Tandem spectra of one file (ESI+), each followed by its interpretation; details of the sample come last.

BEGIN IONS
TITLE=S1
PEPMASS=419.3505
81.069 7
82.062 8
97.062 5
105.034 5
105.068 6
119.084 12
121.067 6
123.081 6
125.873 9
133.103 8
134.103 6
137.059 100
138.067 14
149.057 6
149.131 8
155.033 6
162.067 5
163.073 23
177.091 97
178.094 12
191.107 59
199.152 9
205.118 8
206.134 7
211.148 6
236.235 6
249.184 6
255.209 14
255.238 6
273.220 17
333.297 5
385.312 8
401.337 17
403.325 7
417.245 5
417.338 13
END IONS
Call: C27H47O3+; most likely C27H46O3 as [M+H]+. No structure assigned. Class: Prenol lipids. A better scan would help confirm this. Eluted at 458 s.
Candidates for C27H46O3 [M+H]+, with the chance of each: Cc1cc(O)cc2c1OC(C)(CCCC(C)CCCC(C)CCCC(C)CO)CC2 (0.44); other (0.56)
Annotated peaks: m/z 401.337 C27H45O2+ (H2O lost); m/z 273.220 C19H29O+; m/z 249.184 C16H25O2+; m/z 177.091 C11H13O2+; m/z 149.131 C11H17+; m/z 138.067 C8H10O2+•; m/z 137.059 C8H9O2+; m/z 119.084 C9H11+; m/z 105.068 C8H9+; m/z 105.034 C7H5O+; m/z 81.069 C6H9+

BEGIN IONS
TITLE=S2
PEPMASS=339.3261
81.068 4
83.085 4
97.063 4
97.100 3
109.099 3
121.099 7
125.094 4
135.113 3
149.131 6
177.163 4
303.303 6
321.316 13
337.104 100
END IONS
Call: Best ion formula, uncertain: C22H43O2+. Some main peaks are unassigned, so the spectrum may be mixed. Eluted at 451 s.

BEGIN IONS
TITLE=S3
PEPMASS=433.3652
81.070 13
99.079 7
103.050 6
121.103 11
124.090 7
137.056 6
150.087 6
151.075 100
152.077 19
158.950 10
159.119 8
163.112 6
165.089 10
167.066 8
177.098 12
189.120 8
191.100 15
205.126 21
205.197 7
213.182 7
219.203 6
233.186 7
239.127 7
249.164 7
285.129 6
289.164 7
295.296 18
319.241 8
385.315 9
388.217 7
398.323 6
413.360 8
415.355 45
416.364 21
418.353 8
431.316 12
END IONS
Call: Ion formula C28H49O3+; adduct and structure open. A better scan would help confirm this. Eluted at 427 s.
Candidates for C28H48O3 [M+H]+, with the chance of each: gamma-tocopherylquinone, CC1=C(C)C(=O)C(CCC(C)(O)CCCC(C)CCCC(C)CCCC(C)C)=CC1=O (0.16); beta-Tocopheryl quinone, CC1=CC(=O)C(C)=C(CCC(C)(O)CCCC(C)CCCC(C)CCCC(C)C)C1=O (0.14); other (0.70)
Annotated peaks: m/z 416.364 C28H48O2+•; m/z 415.355 C28H47O2+ (H2O lost); m/z 295.296 C20H39O+; m/z 163.112 C11H15O+; m/z 151.075 C9H11O2+; m/z 81.070 C6H9+

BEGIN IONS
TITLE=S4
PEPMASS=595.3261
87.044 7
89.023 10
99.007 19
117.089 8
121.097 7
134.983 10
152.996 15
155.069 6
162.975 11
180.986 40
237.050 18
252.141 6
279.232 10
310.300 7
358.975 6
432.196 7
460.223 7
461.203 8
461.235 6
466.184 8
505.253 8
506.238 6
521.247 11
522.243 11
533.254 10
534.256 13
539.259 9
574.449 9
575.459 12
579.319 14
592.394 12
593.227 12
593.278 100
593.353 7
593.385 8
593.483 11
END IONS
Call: Low-mass fragments fit 99.007 C4H3O3+, 89.023 C3H5O3+, 87.044 C4H7O2+. Formula: undetermined. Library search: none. Eluted at 447 s.

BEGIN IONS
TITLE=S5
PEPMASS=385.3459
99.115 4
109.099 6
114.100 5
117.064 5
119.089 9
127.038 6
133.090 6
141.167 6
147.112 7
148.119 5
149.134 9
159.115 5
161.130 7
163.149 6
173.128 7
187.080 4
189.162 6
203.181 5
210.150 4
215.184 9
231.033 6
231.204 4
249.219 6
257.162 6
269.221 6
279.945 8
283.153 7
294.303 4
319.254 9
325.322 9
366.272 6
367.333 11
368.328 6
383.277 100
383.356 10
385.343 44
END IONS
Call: Best ion formula, uncertain: C27H45O+. Eluted at 438 s.

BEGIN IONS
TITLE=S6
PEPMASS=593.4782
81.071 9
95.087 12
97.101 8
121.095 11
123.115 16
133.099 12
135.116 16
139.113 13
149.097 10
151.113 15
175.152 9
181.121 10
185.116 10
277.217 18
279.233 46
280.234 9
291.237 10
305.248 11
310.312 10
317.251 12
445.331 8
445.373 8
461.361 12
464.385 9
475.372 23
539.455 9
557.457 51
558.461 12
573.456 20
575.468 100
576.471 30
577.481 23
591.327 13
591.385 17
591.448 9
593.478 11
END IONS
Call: Best ion formula, uncertain: C36H65O6+. Eluted at 469 s.

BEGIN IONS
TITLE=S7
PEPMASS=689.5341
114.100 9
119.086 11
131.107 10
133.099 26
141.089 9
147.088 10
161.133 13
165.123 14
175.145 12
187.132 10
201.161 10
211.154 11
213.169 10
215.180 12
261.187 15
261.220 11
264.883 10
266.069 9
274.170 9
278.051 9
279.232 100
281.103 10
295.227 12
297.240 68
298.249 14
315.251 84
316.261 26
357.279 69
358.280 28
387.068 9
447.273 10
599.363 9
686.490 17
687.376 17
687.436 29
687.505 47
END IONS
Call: Low-mass fragments fit 131.107 C7H15O2+, 119.086 C9H11+. Formula: undetermined. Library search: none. Eluted at 474 s.

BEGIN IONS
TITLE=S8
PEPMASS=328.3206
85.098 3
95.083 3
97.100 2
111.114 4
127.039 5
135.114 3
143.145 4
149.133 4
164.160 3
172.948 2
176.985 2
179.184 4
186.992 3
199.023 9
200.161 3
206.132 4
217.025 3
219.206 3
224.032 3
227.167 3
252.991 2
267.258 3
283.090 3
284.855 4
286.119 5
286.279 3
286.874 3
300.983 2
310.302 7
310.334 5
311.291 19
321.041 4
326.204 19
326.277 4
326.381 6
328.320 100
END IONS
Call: Ion formula C20H42NO2+; adduct and structure open. Eluted at 442 s.

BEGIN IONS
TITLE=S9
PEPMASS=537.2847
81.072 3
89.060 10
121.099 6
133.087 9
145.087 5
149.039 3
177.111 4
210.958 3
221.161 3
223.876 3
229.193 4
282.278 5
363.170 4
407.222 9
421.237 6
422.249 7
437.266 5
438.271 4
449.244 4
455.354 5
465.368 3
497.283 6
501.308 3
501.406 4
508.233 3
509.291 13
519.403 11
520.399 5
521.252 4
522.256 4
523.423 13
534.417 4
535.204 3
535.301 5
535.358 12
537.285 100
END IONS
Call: Best ion formula, uncertain: C33H37N4O3+. A better scan would help confirm this. Eluted at 428 s.

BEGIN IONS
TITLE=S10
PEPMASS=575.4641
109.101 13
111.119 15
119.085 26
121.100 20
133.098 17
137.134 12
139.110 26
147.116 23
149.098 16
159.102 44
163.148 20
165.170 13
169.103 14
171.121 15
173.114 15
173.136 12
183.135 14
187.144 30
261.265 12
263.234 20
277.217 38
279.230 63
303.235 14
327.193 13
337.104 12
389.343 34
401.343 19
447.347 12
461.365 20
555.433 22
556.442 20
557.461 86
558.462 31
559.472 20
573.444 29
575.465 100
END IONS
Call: Low-mass fragments fit 147.116 C11H15+, 121.100 C9H13+, 119.085 C9H11+, 109.101 C8H13+. Formula: undetermined. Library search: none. Eluted at 468 s.

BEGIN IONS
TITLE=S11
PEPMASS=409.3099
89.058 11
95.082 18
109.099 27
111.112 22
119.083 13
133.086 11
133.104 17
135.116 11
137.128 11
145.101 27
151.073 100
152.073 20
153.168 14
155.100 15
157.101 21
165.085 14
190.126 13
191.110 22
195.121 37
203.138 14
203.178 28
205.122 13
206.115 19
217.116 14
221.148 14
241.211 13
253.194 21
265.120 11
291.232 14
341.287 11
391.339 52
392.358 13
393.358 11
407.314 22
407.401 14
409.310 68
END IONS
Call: Best ion formula, uncertain: C28H41O2+. Some main peaks are unassigned, so the spectrum may be mixed. Eluted at 426 s.

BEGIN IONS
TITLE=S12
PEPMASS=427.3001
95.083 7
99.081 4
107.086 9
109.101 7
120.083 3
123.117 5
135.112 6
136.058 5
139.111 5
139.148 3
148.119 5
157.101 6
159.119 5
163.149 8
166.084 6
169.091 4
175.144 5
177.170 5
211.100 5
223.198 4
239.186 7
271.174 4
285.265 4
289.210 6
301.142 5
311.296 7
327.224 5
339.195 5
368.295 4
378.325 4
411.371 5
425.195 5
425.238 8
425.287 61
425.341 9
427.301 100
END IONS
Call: Low-mass fragments fit 157.101 C12H13+, 139.148 C10H19+, 139.111 C9H15O+, 123.117 C9H15+, 109.101 C8H13+, 99.081 C6H11O+. Formula: undetermined. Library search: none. Eluted at 436 s.

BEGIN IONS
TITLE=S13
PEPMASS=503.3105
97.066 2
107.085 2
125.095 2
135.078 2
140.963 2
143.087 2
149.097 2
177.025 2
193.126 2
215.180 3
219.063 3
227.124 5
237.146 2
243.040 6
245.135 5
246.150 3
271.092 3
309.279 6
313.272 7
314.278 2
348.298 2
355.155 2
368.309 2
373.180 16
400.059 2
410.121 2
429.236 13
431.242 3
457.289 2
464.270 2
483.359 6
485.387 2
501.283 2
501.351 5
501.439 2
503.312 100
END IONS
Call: Low-mass fragments fit 107.085 C8H11+. Formula: undetermined. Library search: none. Eluted at 459 s.

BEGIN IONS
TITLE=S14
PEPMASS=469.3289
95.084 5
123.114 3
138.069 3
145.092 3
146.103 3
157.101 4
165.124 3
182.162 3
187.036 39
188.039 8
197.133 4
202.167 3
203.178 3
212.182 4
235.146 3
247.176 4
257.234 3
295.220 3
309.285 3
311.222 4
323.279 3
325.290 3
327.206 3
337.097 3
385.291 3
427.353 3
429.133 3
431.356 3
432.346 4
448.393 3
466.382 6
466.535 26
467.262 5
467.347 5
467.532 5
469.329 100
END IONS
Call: Best ion formula, uncertain: C30H45O4+. A better scan would help confirm this. Eluted at 450 s.

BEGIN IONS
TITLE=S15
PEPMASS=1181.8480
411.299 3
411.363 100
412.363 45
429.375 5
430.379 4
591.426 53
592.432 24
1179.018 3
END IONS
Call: Ion formula C70H117O14+; adduct and structure open. Some main peaks are unassigned, so the spectrum may be mixed. Eluted at 430 s.

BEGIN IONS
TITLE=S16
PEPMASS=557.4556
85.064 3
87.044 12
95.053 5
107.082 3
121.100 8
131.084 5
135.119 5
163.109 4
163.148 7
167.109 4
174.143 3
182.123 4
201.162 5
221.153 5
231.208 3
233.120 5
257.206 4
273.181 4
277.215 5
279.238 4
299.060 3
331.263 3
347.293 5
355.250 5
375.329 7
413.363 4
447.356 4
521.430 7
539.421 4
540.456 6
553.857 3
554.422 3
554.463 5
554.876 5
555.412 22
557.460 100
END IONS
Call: Low-mass fragments fit 121.100 C9H13+, 87.044 C4H7O2+, 85.064 C5H9O+. Formula: undetermined. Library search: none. Eluted at 469 s.

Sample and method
Species: Homo sapiens
Acquired on: maXis
Preparation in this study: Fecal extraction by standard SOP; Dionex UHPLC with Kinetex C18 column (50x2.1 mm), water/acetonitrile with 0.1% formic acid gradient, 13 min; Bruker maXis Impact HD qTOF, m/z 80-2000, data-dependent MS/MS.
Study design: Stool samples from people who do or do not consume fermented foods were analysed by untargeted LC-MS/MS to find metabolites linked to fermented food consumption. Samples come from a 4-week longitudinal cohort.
Material: feces
Study: Danone fermentation study
